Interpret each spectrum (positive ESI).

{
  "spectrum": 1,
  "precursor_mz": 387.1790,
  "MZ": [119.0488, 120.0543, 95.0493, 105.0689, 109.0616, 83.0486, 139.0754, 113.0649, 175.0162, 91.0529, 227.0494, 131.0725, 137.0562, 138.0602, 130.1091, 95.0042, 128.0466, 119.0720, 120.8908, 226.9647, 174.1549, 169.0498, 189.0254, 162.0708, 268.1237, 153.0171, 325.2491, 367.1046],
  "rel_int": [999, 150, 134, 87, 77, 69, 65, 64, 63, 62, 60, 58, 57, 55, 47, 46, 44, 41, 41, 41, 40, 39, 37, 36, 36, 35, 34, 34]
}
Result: C22H27O6+; most likely C22H26O6 as [M+H]+. No structure assigned. This scan alone may not settle the call. (p = 0.70). Retention time: 7.9 min.
Structure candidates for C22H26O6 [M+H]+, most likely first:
O=C(Cc1ccccc1)c1ccc2c(c1)OCCOCCOCCOCCO2 0.16
other 0.84
Assigned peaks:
83.0486: C5H7O+
91.0529: C7H7+
95.0493: C6H7O+
105.0689: C8H9+
119.0488: C8H7O+
139.0754: C8H11O2+

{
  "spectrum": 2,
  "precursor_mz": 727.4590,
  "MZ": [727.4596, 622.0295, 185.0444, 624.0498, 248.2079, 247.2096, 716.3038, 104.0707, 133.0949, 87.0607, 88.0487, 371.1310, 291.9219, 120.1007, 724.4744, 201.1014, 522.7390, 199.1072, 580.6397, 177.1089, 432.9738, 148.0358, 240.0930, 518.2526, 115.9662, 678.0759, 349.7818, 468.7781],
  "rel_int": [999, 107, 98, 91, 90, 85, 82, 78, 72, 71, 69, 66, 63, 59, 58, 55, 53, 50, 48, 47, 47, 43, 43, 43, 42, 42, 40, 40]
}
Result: Ion formula probably C37H68NaO12+. This ion alone may not settle the call. Retention time: 9.3 min.

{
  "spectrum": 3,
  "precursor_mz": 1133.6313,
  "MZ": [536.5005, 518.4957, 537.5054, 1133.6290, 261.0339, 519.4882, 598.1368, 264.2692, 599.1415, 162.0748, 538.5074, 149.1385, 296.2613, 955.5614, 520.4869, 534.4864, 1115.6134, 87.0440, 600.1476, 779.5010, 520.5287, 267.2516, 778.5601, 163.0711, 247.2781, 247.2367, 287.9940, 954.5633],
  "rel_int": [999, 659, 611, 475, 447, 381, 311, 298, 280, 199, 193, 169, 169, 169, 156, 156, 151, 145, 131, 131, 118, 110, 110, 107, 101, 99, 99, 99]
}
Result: Precursor loses H2O to 1115.6134. Fragments with one fitting formula: 149.1385 C5H17N4O+, 87.0440 C4H7O2+. Retention time: 11.1 min.

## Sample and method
Sample origin: Solanum tuberosum
Instrument: maXis Impact
Sample metadata: strain: Purple Majesty; method: C18 reversed-phase, positive polarity, maXis Impact; flesh color: Purple; treatment: Microwaved; material: potato tuber
Project: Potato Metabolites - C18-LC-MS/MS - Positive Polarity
Tags: Potato metabolites
